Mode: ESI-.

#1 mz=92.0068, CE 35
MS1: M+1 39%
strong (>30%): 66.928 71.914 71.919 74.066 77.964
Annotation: Likely inorganic or metal-containing ion. (p = 0.65). Elutes at 254 s.

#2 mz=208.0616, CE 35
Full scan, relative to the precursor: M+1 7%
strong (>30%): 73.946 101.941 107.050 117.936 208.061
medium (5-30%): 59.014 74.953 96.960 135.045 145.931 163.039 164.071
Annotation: Ion formula C10H10NO4-; adduct and structure open. This ion alone may not settle the call. Some main peaks are unassigned, so the spectrum may be mixed. Elutes at 334 s.

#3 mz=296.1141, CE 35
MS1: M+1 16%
strong (>30%): 147.045 [C9H7O2- (C5H11NO4 lost)] 164.071 [C9H10NO2- (C5H8O4 lost)]
medium (5-30%): 72.009 [C2H2NO2-] 73.029 [C3H5O2-] 101.024 [C4H5O3- (C10H13NO3 lost)]
weak (<5%): 51.926 107.108 111.047 118.089 135.856 165.167 212.167 261.933 267.763
Annotation: C14H18NO6-; most likely C14H19NO6 as [M-H]-. No structure assigned. (p = 0.89). Elutes at 286 s.

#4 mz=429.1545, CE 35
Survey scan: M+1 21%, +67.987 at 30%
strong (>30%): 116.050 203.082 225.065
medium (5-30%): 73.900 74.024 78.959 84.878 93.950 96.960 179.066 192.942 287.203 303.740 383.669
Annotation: Ion formula C22H22N4NaO4-; adduct and structure open. This ion alone may not settle the call. Some main peaks are unassigned, so the spectrum may be mixed. Elutes at 327 s.

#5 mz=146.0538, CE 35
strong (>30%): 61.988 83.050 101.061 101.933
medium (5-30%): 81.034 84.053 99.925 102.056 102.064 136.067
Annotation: Best ion formula, uncertain: C6H9O4-. The selected precursor is its M+1 isotope peak. The spectrum may be mixed. Elutes at 324 s.

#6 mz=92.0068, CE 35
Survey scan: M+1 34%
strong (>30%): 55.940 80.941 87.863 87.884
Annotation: Likely inorganic or metal-containing ion. (p = 0.65). Elutes at 216 s.

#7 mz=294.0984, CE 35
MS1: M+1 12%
strong (>30%): 73.040 75.903 82.059 119.050 [C8H7O- (C6H9NO5 lost)] 130.062 134.061 [C8H8NO- (C6H8O5 lost)] 232.098 [C13H14NO3- (CH2O3 lost)] 250.109 [C13H16NO4- (CO2 lost)] 265.078 265.951
Annotation: Best ion formula, uncertain: C14H16NO6-. (p = 0.74). Elutes at 246 s.

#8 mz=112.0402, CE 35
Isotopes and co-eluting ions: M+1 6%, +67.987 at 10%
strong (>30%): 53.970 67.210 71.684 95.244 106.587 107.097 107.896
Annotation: Ion formula C5H6NO2-; adduct and structure open. May be an in-source fragment. Some main peaks are unassigned, so the spectrum may be mixed. Elutes at 349 s.

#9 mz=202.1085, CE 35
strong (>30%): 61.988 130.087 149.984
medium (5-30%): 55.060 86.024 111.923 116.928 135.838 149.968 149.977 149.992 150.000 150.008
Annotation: Best ion formula, uncertain: C9H16NO4-. Some main peaks are unassigned, so the spectrum may be mixed. The spectrum may be mixed. Elutes at 212 s.

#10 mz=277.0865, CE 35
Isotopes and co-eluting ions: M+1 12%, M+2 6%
strong (>30%): 128.035 [C5H6NO3- (C5H11NO2S lost)] 148.044 [C5H10NO2S- (C5H7NO3 lost)]
medium (5-30%): 61.891 133.891 267.943
Annotation: Best ion formula, uncertain: C10H17N2O5S-. Class: Carboxylic acids and derivatives. (p = 0.89). Elutes at 262 s.

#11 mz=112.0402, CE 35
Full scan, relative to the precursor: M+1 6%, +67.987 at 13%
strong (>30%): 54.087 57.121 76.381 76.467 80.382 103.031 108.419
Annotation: Best ion formula, uncertain: C5H6NO2-. May be an in-source fragment. Some main peaks are unassigned, so the spectrum may be mixed. Elutes at 365 s.

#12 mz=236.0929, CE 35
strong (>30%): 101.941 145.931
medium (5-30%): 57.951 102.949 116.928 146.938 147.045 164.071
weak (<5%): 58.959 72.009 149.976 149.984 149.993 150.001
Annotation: C12H14NO4-; most likely C12H15NO4 as [M-H]-. No structure assigned. Some main peaks are unassigned, so the spectrum may be mixed. The spectrum may be mixed. Elutes at 278 s.

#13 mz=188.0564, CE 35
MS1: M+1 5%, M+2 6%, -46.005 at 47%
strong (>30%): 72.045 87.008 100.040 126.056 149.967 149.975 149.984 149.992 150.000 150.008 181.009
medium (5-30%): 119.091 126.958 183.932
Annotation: Best ion formula, uncertain: C7H10NO5-. Some main peaks are unassigned, so the spectrum may be mixed. Elutes at 258 s.

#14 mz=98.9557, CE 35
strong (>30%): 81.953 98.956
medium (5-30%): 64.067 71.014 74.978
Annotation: Likely inorganic or metal-containing ion. (p = 0.65). Elutes at 377 s.

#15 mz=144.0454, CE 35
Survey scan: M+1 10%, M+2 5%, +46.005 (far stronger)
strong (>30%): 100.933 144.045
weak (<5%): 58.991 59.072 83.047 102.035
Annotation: Ion formula C9H6NO-; adduct and structure open. This ion alone may not settle the call. Elutes at 350 s.

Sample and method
Sample origin: Homo sapiens
Mass spectrometer: Thermo Fusion Tribrid Orbitrap
Treatment: none (non-IBD control)
Material: colon biopsy
Clinical group: non-IBD control
Sample metadata: sample source: Biopsy; factor: Control
Study: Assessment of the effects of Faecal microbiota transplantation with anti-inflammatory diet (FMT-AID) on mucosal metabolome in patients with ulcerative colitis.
